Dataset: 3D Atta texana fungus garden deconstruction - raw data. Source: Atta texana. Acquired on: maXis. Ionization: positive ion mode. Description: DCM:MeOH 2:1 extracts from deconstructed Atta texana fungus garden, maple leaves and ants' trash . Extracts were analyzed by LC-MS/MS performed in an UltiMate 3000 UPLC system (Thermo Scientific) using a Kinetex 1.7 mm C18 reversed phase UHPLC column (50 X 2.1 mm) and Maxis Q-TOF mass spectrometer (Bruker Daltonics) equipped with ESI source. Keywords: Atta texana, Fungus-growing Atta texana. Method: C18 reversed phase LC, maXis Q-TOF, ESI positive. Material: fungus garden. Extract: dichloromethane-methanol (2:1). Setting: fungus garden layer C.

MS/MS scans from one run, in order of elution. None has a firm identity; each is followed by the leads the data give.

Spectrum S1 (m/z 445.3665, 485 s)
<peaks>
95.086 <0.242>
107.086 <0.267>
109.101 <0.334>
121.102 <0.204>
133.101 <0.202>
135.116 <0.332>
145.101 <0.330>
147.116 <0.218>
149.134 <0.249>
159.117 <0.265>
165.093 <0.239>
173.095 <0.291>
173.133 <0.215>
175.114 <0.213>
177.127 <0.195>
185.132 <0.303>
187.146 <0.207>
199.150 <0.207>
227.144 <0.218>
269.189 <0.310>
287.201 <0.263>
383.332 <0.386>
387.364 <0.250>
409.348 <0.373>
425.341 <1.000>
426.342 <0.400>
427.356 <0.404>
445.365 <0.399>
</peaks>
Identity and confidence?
The ion is C29H49O3+.
Annotated peaks: 95.086 C7H11+; 107.086 C8H11+; 109.101 C8H13+; 135.116 C10H15+; 159.117 C12H15+; 173.095 C12H13O+; 177.127 C12H17O+; 185.132 C14H17+; 287.201 C19H27O2+; 383.332 C27H43O+ (C2H6O2 lost); 387.364 C27H47O+ (C2H2O2 lost); 409.348 C29H45O+ (2 H2O lost); 427.356 C29H47O2+ (H2O lost); 445.365 C29H49O3+ (precursor)

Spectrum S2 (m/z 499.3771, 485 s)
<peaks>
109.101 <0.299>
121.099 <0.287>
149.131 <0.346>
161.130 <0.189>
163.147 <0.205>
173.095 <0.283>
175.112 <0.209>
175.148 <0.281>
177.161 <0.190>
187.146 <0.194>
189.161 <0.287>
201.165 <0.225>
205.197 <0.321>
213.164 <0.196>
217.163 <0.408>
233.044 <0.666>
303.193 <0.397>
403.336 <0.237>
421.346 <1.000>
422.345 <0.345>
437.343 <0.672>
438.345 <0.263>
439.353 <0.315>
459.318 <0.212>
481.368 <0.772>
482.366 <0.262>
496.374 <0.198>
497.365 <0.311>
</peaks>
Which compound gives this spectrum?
The ion is C32H51O4+. This scan alone may not settle the call.

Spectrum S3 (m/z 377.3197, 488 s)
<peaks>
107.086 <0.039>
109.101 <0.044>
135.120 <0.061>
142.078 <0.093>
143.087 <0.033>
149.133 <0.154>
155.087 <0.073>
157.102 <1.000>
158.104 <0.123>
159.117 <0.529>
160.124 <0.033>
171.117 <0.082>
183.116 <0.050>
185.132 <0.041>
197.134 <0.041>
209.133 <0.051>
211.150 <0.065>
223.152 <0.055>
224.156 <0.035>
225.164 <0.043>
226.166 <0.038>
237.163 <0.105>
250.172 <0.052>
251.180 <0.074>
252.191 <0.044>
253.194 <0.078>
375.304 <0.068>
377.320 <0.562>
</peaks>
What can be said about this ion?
Ion formula probably C28H41+.
Annotated peaks: 109.101 C8H13+; 149.133 C11H17+; 157.102 C12H13+; 159.117 C12H15+; 171.117 C13H15+; 185.132 C14H17+; 209.133 C16H17+; 225.164 C17H21+; 237.163 C18H21+; 251.180 C19H23+; 253.194 C19H25+; 377.320 C28H41+ (precursor)

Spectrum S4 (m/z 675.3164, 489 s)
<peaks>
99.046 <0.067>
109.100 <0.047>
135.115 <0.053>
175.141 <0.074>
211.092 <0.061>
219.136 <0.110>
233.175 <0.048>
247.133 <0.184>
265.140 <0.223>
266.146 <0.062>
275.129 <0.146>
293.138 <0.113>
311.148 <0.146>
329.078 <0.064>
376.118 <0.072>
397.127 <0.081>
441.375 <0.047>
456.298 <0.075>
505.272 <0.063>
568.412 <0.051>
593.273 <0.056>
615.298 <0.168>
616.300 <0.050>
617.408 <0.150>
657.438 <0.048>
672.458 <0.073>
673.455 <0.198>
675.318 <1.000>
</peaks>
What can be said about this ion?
Ion formula probably C40H43N4O6+. This scan alone may not settle the call.
Annotated peaks: 109.100 C8H13+; 211.092 C6H15N2O6+; 219.136 C12H17N3O+•; 247.133 C15H19O3+; 265.140 C10H21N2O6+; 293.138 C16H21O5+; 311.148 C16H23O6+; 329.078 C16H13N2O6+; 376.118 C22H18NO5+; 397.127 C20H19N3O6+•; 505.272 C35H37O3+; 593.273 C35H37N4O5+ (C5H6O lost); 615.298 C38H39N4O4+ (C2H4O2 lost); 675.318 C40H43N4O6+ (precursor)

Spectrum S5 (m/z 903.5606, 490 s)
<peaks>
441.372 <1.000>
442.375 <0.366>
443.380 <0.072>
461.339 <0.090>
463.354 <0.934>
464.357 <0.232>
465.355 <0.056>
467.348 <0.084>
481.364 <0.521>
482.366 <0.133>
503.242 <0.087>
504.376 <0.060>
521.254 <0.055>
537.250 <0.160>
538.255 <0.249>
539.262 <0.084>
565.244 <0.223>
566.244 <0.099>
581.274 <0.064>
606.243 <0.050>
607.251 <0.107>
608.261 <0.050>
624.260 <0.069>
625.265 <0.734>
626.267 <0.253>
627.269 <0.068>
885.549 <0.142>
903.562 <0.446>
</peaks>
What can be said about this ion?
Ion C55H75N4O7+, likely [M+H]+ of C55H74N4O7; structure open.
Annotated peaks: 441.372 C30H49O2+; 463.354 C27H47N2O4+; 467.348 C26H47N2O5+; 481.364 C27H49N2O5+; 537.250 C32H33N4O4+; 538.255 C29H36N3O7+; 565.244 C33H33N4O5+; 581.274 C34H37N4O5+; 608.261 C37H38NO7+; 625.265 C35H37N4O7+; 885.549 C55H73N4O6+ (H2O lost); 903.562 C55H75N4O7+ (precursor)
Candidates for C55H74N4O7 [M+H]+, with the chance of each: CCC1=C(C)C2=NC1=CC1=C(C)C3=C(O)C(O)(C(=O)OC)C(=C4NC(=CC5=NC(=C2)C(C(C)=O)=C5C)C(C)C4CCC(=O)OCC=C(C)CCCC(C)CCCC(C)CCCC(C)C)C3=N1, p=7%; CCC1=C(C)C2=NC1=CC1=NC3=C(C4=NC(=CC5=NC(=C2)C(CC)=C5C)C(C)C4CCC(=O)OCC=C(C)CCCC(C)CCCC(C)CCCC(C)C)C(O)(C(=O)OC)OC(=O)C3=C1C (in silico), p=4%; none of these, p=89%

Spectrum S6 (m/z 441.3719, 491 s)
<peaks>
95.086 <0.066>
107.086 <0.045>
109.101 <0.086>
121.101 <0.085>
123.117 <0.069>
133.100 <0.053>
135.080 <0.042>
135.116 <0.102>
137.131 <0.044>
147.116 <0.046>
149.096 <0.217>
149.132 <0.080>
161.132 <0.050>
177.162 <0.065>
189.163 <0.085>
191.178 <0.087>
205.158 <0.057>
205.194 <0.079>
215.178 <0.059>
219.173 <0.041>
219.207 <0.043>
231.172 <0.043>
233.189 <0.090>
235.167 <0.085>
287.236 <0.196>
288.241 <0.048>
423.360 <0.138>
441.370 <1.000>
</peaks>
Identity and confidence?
Likely 11-oxo-alpha-amyrin, CC1CCC2(C)CCC3(C)C(=CC(=O)C4C5(C)CCC(O)C(C)(C)C5CCC43C)C2C1C (C30H48O2, [M+H]+).
Annotated peaks: 95.086 C7H11+; 107.086 C8H11+; 109.101 C8H13+; 123.117 C9H15+; 135.080 C9H11O+; 135.116 C10H15+; 149.096 C10H13O+; 149.132 C11H17+; 161.132 C12H17+; 189.163 C14H21+; 191.178 C14H23+; 205.158 C14H21O+; 205.194 C15H25+; 219.173 C15H23O+; 233.189 C16H25O+; 287.236 C20H31O+; 423.360 C30H47O+ (H2O lost); 441.370 C30H49O2+ (precursor)
Candidates for C30H48O2 [M+H]+, with the chance of each: 11-oxo-alpha-amyrin, CC1CCC2(C)CCC3(C)C(=CC(=O)C4C5(C)CCC(O)C(C)(C)C5CCC43C)C2C1C, p=71%; 11-oxo-beta-amyrin, CC1(C)CCC2(C)CCC3(C)C(=CC(=O)C4C5(C)CCC(O)C(C)(C)C5CCC43C)C2C1, p=16%; none of these, p=13%

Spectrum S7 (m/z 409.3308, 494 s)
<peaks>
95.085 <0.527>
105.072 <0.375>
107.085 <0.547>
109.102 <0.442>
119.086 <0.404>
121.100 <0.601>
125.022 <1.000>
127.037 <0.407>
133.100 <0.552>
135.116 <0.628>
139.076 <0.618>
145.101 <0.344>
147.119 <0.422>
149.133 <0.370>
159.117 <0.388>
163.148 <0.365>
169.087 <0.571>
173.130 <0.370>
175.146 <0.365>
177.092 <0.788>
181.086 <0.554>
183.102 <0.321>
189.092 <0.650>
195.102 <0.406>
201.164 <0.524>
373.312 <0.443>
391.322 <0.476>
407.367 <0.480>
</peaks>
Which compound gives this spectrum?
Low-mass fragments fit 163.148 C12H19+, 159.117 C12H15+, 149.133 C11H17+, 135.116 C10H15+, 119.086 C9H11+, 107.085 C8H11+, 95.085 C7H11+.

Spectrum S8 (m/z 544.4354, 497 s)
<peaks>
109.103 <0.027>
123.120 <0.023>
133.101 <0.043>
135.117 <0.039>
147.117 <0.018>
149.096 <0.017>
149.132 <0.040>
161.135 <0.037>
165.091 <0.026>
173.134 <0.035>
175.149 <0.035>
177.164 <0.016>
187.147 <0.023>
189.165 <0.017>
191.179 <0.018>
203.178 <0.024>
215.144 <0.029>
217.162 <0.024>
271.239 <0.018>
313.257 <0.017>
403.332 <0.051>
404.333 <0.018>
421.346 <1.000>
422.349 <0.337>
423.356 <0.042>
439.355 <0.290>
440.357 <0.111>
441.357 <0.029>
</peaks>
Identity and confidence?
Ion C34H58NO4+, likely [M+NH4]+ of C34H54O4; structure open. Some main peaks are unassigned, so the spectrum may be mixed.

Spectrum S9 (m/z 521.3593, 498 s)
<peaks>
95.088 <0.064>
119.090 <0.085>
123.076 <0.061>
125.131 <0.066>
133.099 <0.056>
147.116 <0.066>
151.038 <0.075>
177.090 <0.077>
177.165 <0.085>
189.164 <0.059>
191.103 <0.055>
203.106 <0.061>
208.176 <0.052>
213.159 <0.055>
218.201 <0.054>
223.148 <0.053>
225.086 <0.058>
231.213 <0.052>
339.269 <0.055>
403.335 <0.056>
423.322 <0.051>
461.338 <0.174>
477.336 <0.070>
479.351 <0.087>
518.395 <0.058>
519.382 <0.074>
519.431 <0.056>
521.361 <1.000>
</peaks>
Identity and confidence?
Ion formula probably C32H50NaO4+.
Annotated peaks: 151.038 C8H7O3+; 177.090 C11H13O2+; 189.164 C14H21+; 191.103 C10H16NaO2+; 203.106 C13H15O2+; 223.148 C17H19+; 339.269 C24H35O+; 423.322 C27H44NaO2+ (C5H6O2 lost); 461.338 C30H46NaO2+ (C2H4O2 lost); 521.361 C32H50NaO4+ (precursor)
Candidates for C32H50O4 [M+Na]+, with the chance of each: CC(=O)OC1CCC2(C)C(CCC3(C)C2CC=C2C4CC(C)(C)CCC4(C)CCC23C)C1(C)C(=O)O, p=24%; none of these, p=76%

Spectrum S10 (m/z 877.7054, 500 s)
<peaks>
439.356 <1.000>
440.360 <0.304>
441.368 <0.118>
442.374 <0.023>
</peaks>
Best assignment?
Ion C60H93O4+, likely [2M+H]+ of C30H46O2; structure open. Likely class: Prenol lipids. This ion alone may not settle the call.
Annotated peaks: 439.356 C30H47O2+

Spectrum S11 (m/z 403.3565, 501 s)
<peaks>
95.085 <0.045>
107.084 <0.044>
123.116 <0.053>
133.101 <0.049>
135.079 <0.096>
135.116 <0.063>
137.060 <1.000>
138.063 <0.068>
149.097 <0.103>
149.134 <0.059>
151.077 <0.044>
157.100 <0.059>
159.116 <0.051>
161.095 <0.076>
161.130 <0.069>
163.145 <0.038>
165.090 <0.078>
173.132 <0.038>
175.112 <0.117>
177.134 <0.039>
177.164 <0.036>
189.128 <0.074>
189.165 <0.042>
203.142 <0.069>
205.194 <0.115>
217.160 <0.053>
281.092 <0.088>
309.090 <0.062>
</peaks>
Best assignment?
Ion C27H47O2+, likely [M+H]+ of C27H46O2; structure open.
Annotated peaks: 95.085 C7H11+; 123.116 C9H15+; 135.079 C9H11O+; 137.060 C8H9O2+; 159.116 C12H15+; 165.090 C10H13O2+; 175.112 C12H15O+; 203.142 C14H19O+

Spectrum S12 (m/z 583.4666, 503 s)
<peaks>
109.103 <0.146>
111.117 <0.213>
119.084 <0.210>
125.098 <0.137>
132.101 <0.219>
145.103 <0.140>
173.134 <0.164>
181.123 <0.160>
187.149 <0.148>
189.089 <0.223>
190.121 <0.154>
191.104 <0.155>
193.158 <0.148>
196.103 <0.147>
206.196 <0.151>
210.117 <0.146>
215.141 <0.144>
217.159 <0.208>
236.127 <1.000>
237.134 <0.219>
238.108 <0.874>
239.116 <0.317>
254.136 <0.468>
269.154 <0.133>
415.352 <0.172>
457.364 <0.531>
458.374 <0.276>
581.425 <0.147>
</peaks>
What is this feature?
Low-mass fragments fit 111.117 C8H15+.

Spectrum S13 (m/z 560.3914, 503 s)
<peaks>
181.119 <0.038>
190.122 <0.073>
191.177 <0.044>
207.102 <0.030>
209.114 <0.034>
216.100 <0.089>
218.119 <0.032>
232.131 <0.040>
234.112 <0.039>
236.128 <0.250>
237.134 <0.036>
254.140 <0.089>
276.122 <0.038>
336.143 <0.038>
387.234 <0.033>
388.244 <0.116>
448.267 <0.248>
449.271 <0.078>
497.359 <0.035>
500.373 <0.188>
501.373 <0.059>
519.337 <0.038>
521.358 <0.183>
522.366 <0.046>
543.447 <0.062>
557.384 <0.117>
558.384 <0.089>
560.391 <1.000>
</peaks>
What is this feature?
Losses from the precursor: C2H4O2 to 500.373.

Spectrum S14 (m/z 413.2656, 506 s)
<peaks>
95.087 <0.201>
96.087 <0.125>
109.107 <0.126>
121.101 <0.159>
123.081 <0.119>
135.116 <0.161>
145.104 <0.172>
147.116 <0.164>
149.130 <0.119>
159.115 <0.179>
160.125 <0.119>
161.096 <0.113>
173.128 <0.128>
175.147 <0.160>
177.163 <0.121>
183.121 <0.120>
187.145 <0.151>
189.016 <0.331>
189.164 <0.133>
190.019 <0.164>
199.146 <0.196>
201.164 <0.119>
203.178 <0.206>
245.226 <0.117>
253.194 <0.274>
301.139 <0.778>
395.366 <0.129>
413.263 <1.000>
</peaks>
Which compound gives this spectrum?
Formula candidates: C24H38NaO4+, score 0.10. Low-mass fragments fit 135.116 C10H15+, 123.081 C8H11O+.

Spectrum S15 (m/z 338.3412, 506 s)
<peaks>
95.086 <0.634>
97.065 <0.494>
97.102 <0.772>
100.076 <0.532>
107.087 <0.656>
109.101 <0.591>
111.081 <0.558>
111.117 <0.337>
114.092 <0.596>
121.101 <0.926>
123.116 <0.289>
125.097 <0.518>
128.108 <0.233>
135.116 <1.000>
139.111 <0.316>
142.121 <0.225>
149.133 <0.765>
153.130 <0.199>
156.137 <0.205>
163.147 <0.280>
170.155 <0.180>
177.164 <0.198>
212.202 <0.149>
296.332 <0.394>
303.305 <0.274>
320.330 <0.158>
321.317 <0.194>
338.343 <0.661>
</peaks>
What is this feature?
Tentatively the lipid FA 22:1 amide (C22H43NO, [M+H]+).
Annotated peaks: 95.086 C7H11+; 97.065 C6H9O+; 100.076 C5H10NO+; 109.101 C8H13+; 111.081 C7H11O+; 111.117 C8H15+; 114.092 C6H12NO+; 123.116 C9H15+; 125.097 C8H13O+; 128.108 C7H14NO+; 135.116 C10H15+; 139.111 C9H15O+; 149.133 C11H17+; 156.137 C9H18NO+; 163.147 C12H19+; 177.164 C13H21+; 212.202 C13H26NO+; 296.332 C20H42N+ (C2H2O lost); 303.305 C22H39+ (H2O + NH3 lost); 320.330 C22H42N+ (H2O lost); 338.343 C22H44NO+ (precursor)

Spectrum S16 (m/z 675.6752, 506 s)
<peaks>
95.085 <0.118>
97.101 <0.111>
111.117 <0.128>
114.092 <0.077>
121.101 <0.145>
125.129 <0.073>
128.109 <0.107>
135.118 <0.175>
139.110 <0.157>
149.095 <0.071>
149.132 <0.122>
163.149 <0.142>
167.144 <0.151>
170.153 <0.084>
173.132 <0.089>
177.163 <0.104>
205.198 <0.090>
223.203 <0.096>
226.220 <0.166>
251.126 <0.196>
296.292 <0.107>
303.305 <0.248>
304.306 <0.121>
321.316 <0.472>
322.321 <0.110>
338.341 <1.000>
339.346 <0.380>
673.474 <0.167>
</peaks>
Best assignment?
Tentatively the lipid FA 22:1 amide (C22H43NO, [2M+H]+). This ion alone may not settle the call.
Annotated peaks: 95.085 C7H11+; 97.101 C7H13+; 111.117 C8H15+; 114.092 C6H12NO+; 149.095 C10H13O+; 149.132 C11H17+; 163.149 C12H19+; 170.153 C10H20NO+; 177.163 C13H21+; 303.305 C22H39+; 321.316 C22H41O+; 338.341 C22H44NO+

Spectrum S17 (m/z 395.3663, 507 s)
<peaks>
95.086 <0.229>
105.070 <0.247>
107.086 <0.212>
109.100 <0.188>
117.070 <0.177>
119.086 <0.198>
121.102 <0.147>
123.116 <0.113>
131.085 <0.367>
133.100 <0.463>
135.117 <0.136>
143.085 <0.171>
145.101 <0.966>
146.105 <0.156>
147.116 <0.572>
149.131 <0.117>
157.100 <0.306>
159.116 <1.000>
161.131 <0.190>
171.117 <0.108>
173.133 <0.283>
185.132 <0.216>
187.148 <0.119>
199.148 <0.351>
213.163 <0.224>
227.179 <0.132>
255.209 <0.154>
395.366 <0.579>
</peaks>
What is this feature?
Ion formula probably C29H47+. Likely class: Steroids and steroid derivatives.
Annotated peaks: 95.086 C7H11+; 105.070 C8H9+; 107.086 C8H11+; 109.100 C8H13+; 117.070 C9H9+; 119.086 C9H11+; 131.085 C10H11+; 135.117 C10H15+; 143.085 C11H11+; 149.131 C11H17+; 157.100 C12H13+; 159.116 C12H15+; 161.131 C12H17+; 171.117 C13H15+; 185.132 C14H17+; 187.148 C14H19+; 199.148 C15H19+; 213.163 C16H21+; 227.179 C17H23+; 255.209 C19H27+; 395.366 C29H47+ (precursor)
Candidates, with the chance of each: Ikshusterol, CCC(CCC(C)C1CCC2C3C(O)C=C4CC(O)CCC4(C)C3CCC12C)C(C)C as [M+H-2H2O]+, p=19%; Stigmast-4-ene-3,6-diol, CCC(CCC(C)C1CCC2C3CC(O)C4=CC(O)CCC4(C)C3CCC12C)C(C)C as [M+H-2H2O]+, p=4%; CCC(CCC(C)C1CCC2C3C=CC4=CC=CCC4(C)C3CCC12C)C(C)C as [M+H]+, p=4%; none of these, p=73%

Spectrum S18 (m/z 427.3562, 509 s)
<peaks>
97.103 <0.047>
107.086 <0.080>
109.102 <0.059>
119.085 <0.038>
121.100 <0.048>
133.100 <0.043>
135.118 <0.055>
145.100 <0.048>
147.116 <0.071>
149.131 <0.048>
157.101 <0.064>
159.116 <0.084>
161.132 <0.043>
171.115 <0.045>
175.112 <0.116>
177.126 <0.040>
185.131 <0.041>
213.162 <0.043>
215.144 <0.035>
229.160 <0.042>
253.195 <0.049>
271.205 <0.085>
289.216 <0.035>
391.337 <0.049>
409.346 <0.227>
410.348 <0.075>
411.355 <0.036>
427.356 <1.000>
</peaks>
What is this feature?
Ion C29H47O2+, likely [M+H]+ of C29H46O2; structure open. Likely class: Steroids and steroid derivatives.
Annotated peaks: 107.086 C8H11+; 109.102 C8H13+; 119.085 C9H11+; 157.101 C12H13+; 159.116 C12H15+; 161.132 C12H17+; 175.112 C12H15O+; 185.131 C14H17+; 215.144 C15H19O+; 229.160 C16H21O+; 253.195 C19H25+; 271.205 C19H27O+; 289.216 C19H29O2+; 391.337 C29H43+ (2 H2O lost); 409.346 C29H45O+ (H2O lost); 427.356 C29H47O2+ (precursor)

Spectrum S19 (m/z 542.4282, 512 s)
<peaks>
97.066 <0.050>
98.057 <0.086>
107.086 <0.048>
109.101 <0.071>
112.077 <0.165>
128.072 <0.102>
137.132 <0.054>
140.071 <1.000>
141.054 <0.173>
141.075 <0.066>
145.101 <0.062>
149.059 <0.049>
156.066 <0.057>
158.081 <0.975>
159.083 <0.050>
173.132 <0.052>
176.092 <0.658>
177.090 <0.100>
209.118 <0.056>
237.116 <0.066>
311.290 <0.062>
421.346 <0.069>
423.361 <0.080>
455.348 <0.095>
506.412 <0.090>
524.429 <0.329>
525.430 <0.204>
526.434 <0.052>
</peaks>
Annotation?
Low-mass fragments fit 158.081 C7H12NO3+, 156.066 C7H10NO3+, 140.071 C7H10NO2+, 137.132 C10H17+, 109.101 C8H13+.
